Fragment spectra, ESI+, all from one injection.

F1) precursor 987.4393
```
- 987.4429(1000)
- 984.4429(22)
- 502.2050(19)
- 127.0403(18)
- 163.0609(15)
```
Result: Composition C45H72NaO22+; not identified further. Another ion of the same compound would help confirm this. Retention time: 298 s.

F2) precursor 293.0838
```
- 156.9949(1000) [C6H5O3S+]
- 121.0398(354)
- 109.0296(325)
- 251.0365(254) [C12H11O4S+]
- 293.0833(106) [C15H17O4S+ (precursor)]
- 158.9925(43)
- 111.0450(36)
- 94.0426(29)
- 157.9971(26)
- 110.0339(18)
```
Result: Ion formula probably C15H17O4S+. Another ion of the same compound would help confirm this. Retention time: 340 s.

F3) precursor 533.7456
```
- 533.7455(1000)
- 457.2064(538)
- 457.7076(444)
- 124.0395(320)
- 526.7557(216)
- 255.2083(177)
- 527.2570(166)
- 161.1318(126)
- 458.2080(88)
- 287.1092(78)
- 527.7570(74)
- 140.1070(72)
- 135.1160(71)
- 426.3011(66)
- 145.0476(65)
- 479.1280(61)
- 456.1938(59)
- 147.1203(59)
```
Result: Fragments with one fitting formula: 161.1318 C12H17+, 140.1070 C8H14NO+, 135.1160 C10H15+, 124.0395 C6H6NO2+. Retention time: 267 s.

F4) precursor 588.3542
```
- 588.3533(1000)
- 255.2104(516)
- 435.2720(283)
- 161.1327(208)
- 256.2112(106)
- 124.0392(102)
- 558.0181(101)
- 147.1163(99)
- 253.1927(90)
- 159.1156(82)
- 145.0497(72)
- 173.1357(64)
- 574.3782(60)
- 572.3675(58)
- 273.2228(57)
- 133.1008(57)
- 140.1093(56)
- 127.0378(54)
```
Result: Fragments with one fitting formula: 161.1327 C12H17+, 147.1163 C11H15+, 133.1008 C10H13+, 124.0392 C6H6NO2+. Retention time: 268 s.

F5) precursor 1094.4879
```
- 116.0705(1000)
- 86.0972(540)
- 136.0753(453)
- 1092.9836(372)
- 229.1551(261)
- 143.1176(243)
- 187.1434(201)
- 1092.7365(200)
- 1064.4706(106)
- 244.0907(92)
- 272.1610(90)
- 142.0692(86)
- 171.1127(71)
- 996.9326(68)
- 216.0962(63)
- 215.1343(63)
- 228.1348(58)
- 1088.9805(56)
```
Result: Fragments with one fitting formula: 171.1127 C8H15N2O2+, 116.0705 C5H10NO2+, 86.0972 C5H12N+. Retention time: 327 s.

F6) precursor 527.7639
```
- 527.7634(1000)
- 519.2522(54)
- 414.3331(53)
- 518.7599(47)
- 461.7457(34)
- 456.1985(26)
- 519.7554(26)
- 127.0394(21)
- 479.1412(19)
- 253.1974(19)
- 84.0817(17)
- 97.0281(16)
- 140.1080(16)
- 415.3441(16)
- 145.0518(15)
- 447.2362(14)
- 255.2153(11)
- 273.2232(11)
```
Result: Fragments with one fitting formula: 127.0394 C6H7O3+. Retention time: 269 s.

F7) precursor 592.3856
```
- 576.3882(1000)
- 255.2108(653) [C19H27+]
- 435.2747(417) [C25H39O6+]
- 577.3896(296)
- 574.3729(172) [C33H52NO7+]
- 140.1060(166) [C8H14NO+]
- 256.2122(100)
- 578.3973(90)
- 592.3830(89) [C33H54NO8+ (precursor)]
- 161.1340(76)
- 436.2776(64)
- 273.2206(58) [C19H29O+]
- 145.1011(52) [C11H13+]
- 147.1151(50)
- 575.3792(50)
- 585.7889(50)
- 253.1915(40)
- 133.0972(35)
```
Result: C33H54NO8+; most likely C33H53NO8 as [M+H]+. No structure assigned. Retention time: 263 s.

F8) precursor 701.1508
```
- 701.1514(1000) [C34H30NaO15+ (precursor)]
- 539.1133(864) [C25H24NaO12+]
- 163.0387(562) [C9H7O3+]
- 521.1044(479) [C25H22NaO11+]
- 377.0835(341) [C16H18NaO9+]
- 540.1211(258) [C25H25NaO12+•]
- 522.1078(151)
- 185.0224(135)
- 341.0634(117) [C16H14NaO7+]
- 378.0886(99)
- 164.0403(89)
- 359.0766(80) [C18H15O8+]
- 493.1123(73)
- 540.0748(66)
- 145.0245(63)
- 644.0139(63)
- 319.0820(61) [C16H15O7+]
- 499.1201(59) [C23H24NaO11+]
```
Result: Tentatively 3,4,5-tricaffeoylquinic acid, O=C(C=Cc1ccc(O)c(O)c1)OC1CC(O)(C(=O)O)CC(OC(=O)C=Cc2ccc(O)c(O)c2)C1OC(=O)C=Cc1ccc(O)c(O)c1 (C34H30O15, [M+Na]+). Retention time: 275 s.
Possible structures for C34H30O15 [M+Na]+ (probability): 3,4,5-tricaffeoylquinic acid, O=C(C=Cc1ccc(O)c(O)c1)OC1CC(O)(C(=O)O)CC(OC(=O)C=Cc2ccc(O)c(O)c2)C1OC(=O)C=Cc1ccc(O)c(O)c1: 0.52 | 1,3,5-Tricaffeoylquinic acid, O=C(C=Cc1ccc(O)c(O)c1)OC1CC(OC(=O)C=Cc2ccc(O)c(O)c2)(C(=O)O)CC(OC(=O)C=Cc2ccc(O)c(O)c2)C1O: 0.11 | O=C(C=Cc1ccc(O)c(O)c1)OC1CC(OC(=O)C=Cc2ccc(O)c(O)c2)(C(=O)O)CC(O)C1OC(=O)C=Cc1ccc(O)c(O)c1: 0.05 | O=C(C=Cc1ccc(O)c(O)c1)OC1CCC(O)(C(=O)O)C(OC(=O)C=Cc2ccc(O)c(O)c2)C1OC(=O)C=Cc1ccc(O)c(O)c1: 0.05 | other: 0.27

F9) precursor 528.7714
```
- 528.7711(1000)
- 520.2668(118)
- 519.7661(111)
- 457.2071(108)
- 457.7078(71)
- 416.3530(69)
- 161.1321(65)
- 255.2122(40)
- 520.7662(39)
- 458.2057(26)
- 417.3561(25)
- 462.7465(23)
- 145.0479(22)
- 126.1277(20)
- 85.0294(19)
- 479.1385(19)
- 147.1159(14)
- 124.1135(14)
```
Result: Fragments with one fitting formula: 161.1321 C12H17+, 126.1277 C8H16N+. Retention time: 274 s.

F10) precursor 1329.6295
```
- 417.3354(1000) [C27H45O3+]
- 415.3210(914) [C27H43O3+]
- 579.3888(343)
- 295.1010(240) [C11H19O9+]
- 416.3237(219)
- 163.0600(204) [C6H11O5+]
- 418.3413(204)
- 577.3757(161)
- 399.3247(149) [C27H43O2+]
- 325.1104(134)
- 580.3934(115)
- 145.0488(108) [C6H9O4+]
- 259.0817(86) [C11H15O7+]
- 397.3106(72) [C27H41O2+]
- 133.0487(67) [C5H9O4+]
- 115.0383(59) [C5H7O3+]
- 241.0700(51) [C11H13O6+]
- 578.3784(50)
```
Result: Ion formula probably C61H101O31+. Retention time: 265 s.

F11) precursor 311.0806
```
- 156.0763(1000) [C6H10N3O2+ (piece *Nc1cc(OC)nc(OC)n1)]
- 108.0445(400) [C6H6NO+]
- 156.0113(362) [C6H6NO2S+ (piece *S(=O)(=O)c1ccc(N)cc1)]
- 311.0800(138) [C12H15N4O4S+ (precursor)]
- 154.0610(119) [C6H8N3O2+ (piece *Nc1cc(OC)nc(OC)n1)]
- 245.1028(113) [C12H13N4O2+]
- 92.0501(96) [C6H6N+ (piece *c1ccc(N)cc1)]
- 173.0575(91)
- 218.0225(81) [C6H8N3O4S+ (piece *S(=O)(=O)Nc1cc(OC)nc(OC)n1)]
- 155.0683(71)
- 157.0782(54)
- 141.0529(49)
- 230.0800(44)
- 127.0496(40)
- 157.0480(39)
- 157.0135(26)
- 110.0606(26)
- 109.0468(21)
```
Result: [M+H]+ of C12H14N4O4S, probably Sulfadimethoxine, COc1cc(NS(=O)(=O)c2ccc(N)cc2)nc(OC)n1. Retention time: 260 s.
Possible structures for C12H14N4O4S [M+H]+ (probability): Sulfadimethoxine, COc1cc(NS(=O)(=O)c2ccc(N)cc2)nc(OC)n1: 0.79 | sulphamoprine, COc1cc(OC)nc(NS(=O)(=O)c2ccc(N)cc2)n1: 0.09 | Sulfadoxine, COc1ncnc(NS(=O)(=O)c2ccc(N)cc2)c1OC: 0.05 | other: 0.07

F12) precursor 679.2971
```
- 490.1966(1000) [C27H28N3O6+]
- 337.1187(804) [C19H17N2O4+]
- 325.1176(388) [C18H17N2O4+]
- 464.2163(388) [C26H30N3O5+]
- 522.2220(328) [C28H32N3O7+]
- 166.0863(285) [C9H12NO2+]
- 491.2013(268)
- 647.2701(210) [C34H39N4O9+]
- 523.2276(195) [C25H35N2O10+]
- 204.0659(174) [C11H10NO3+]
- 297.1228(143) [C17H17N2O3+]
- 338.1211(143)
- 462.1992(134) [C23H30N2O8+•]
- 299.1393(125) [C17H19N2O3+]
- 369.1446(125) [C20H21N2O5+]
- 315.1334(118) [C17H19N2O4+]
- 465.2222(118)
- 357.1431(117) [C19H21N2O5+]
```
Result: Tentatively Hv-NCC-1, COC(=O)C1C(=O)c2c([nH]c(Cc3[nH]c(C=O)c(C)c3CCO)c2C)C1c1[nH]c(CC2NC(=O)C(C(O)CO)=C2C)c(C)c1CCC(=O)O (C35H42N4O10, [M+H]+). Class: Tetrapyrroles and derivatives. Retention time: 261 s.
Possible structures for C35H42N4O10 [M+H]+ (probability): Hv-NCC-1, COC(=O)C1C(=O)c2c([nH]c(Cc3[nH]c(C=O)c(C)c3CCO)c2C)C1c1[nH]c(CC2NC(=O)C(C(O)CO)=C2C)c(C)c1CCC(=O)O: 0.68 | other: 0.32

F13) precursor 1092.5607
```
- 1092.5602(1000)
- 1032.5380(764) [C50H82NO21+]
- 1033.5428(417) [C50H83NO21+•]
- 1034.5442(137)
- 163.0600(75) [C6H11O5+]
- 145.0493(62) [C6H9O4+]
- 255.2074(47)
- 1035.5410(45) [C50H83O22+]
- 115.0396(42) [C5H7O3+]
- 414.3335(38)
- 1090.5536(34)
- 149.0955(32) [C10H13O+]
- 325.1108(32)
- 295.0978(31)
- 1074.5580(27)
- 163.1105(27)
- 1003.5157(27)
- 385.3133(26)
```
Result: Ion formula probably C52H86NO23+. Retention time: 271 s.
Possible structures for C52H85NO23 [M+H]+ (probability): CC(=O)OC1CC(C)CNC12OC1CC3C4CCC5CC(OC6OC(CO)C(OC7OC(CO)C(O)C(OC8OCC(O)C(O)C8O)C7OC7OC(CO)C(O)C(O)C7O)C(O)C6O)CCC5(C)C4CCC3(C)C1C2C: 0.40 | other: 0.60

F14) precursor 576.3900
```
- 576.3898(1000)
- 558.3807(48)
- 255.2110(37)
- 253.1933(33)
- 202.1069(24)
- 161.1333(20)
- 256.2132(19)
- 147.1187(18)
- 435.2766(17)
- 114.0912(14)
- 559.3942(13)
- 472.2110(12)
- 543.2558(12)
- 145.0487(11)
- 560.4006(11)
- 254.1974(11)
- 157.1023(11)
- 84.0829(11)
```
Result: Ion formula probably C33H54NO7+. A better scan would help confirm this. Retention time: 269 s.

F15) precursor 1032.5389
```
- 1032.5392(1000) [C50H82NO21+ (precursor)]
- 415.3203(56) [C27H43O3+]
- 396.3302(44)
- 741.4446(43)
- 163.0591(39) [C6H11O5+]
- 739.4222(37) [C39H63O13+]
- 397.3167(35)
- 417.3358(29) [C27H45O3+]
- 145.0519(21)
- 416.3214(19)
- 742.4305(19)
```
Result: Ion formula probably C50H82NO21+. Retention time: 269 s.

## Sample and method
Source given for the study: food metagenome
Mass spectrometer: maXis
Material: tomato
Extract: ethanol
Method: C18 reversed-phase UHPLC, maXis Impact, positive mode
Time: Day 6
Project: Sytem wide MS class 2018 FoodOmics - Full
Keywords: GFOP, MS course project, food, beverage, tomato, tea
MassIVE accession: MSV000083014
